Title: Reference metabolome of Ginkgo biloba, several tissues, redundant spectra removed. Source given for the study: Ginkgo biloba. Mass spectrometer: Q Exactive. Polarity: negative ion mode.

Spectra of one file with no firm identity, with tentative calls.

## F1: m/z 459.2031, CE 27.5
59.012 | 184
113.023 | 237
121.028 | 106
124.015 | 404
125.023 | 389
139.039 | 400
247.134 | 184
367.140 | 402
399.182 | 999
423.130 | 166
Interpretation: Ion formula probably C25H31O8-.

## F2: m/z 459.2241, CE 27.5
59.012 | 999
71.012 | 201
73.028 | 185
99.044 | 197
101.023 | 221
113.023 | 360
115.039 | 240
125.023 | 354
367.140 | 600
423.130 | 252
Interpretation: Composition C22H35O10-; not identified further.

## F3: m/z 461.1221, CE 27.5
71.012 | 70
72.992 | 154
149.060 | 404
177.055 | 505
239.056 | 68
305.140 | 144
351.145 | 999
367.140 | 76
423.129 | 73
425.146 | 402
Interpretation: Ion formula probably C20H26ClO10-.
Assigned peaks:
- 239.056: C11H11O6-
- 305.140: C17H21O5-
- 351.145: C18H23O7-
- 367.140: C18H23O8- loss of C2H3ClO2
- 425.146: C20H25O10- loss of HCl
